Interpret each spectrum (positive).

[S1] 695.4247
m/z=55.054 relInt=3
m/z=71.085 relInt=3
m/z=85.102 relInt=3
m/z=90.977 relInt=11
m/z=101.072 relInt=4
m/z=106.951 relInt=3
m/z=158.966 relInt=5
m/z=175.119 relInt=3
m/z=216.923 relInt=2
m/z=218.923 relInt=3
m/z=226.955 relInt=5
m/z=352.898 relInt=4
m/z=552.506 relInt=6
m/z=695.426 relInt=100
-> Small ions: 85.102 C6H13+, 71.085 C5H11+, 55.054 C4H7+. No formula scored well. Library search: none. Elutes at 21.7 min.

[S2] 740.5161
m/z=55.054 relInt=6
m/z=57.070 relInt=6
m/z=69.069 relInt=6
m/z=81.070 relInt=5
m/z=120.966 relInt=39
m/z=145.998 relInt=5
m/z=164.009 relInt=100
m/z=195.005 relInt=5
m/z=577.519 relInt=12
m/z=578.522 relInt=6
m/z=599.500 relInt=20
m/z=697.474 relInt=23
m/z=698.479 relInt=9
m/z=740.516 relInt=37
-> Small ions: 57.070 C4H9+, 55.054 C4H7+. No formula scored well. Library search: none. Elutes at 21.7 min.

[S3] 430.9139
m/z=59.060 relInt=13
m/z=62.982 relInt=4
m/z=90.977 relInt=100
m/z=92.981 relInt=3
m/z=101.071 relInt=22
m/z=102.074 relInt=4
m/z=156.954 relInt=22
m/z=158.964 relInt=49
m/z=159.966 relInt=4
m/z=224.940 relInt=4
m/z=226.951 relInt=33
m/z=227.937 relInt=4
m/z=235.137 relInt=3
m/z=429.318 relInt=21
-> Reads as salt cluster ion (C6H6O12Na7+). Elutes at 21.7 min.

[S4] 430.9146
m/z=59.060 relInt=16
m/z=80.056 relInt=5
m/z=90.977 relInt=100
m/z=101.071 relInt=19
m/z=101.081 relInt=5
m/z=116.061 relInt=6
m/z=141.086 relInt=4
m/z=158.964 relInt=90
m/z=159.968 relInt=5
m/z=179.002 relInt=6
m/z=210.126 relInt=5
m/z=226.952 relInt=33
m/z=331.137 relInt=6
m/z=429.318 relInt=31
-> Reads as salt cluster ion (C6H6O12Na7+). Elutes at 21.7 min.

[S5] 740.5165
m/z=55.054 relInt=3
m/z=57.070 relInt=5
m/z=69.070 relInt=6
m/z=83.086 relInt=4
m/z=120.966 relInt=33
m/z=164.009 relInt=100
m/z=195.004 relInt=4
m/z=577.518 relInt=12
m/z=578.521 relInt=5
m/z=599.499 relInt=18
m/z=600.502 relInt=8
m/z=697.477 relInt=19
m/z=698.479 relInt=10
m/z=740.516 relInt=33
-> Mass differences fit C2H8NO4P to 599.499. Small ions: 69.070 C5H9+. No formula scored well. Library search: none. Elutes at 21.7 min.

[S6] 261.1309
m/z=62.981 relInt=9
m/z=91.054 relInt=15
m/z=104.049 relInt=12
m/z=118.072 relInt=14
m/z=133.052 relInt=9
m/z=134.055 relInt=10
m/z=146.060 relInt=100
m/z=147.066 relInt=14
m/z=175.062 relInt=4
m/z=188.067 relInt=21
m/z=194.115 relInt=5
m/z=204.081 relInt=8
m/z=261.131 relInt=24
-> Small ions: 104.049 C7H6N+, 91.054 C7H7+. No formula scored well. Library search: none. Elutes at 21.7 min.

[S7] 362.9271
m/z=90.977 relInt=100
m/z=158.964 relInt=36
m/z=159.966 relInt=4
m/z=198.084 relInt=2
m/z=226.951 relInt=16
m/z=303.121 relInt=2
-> Reads as salt cluster ion (C5H5O10Na6+). Elutes at 21.7 min.

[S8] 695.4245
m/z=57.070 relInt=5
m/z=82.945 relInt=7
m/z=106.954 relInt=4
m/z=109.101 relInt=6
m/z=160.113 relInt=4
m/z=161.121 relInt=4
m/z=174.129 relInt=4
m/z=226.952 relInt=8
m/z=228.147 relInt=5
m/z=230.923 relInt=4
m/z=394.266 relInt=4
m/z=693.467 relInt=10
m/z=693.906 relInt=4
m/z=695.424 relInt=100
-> Small ions: 160.113 C11H14N+, 109.101 C8H13+, 57.070 C4H9+. No formula scored well. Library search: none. Elutes at 21.7 min.

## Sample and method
Organism: Pseudomonas aeruginosa
Acquired on: timsTOF Pro
Extract: methanol
Strain: isolate F2059
Material: bacterial cell pellet
Time: grown to OD600 about 2
Method: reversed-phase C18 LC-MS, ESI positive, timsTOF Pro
Medium: LB medium
Project: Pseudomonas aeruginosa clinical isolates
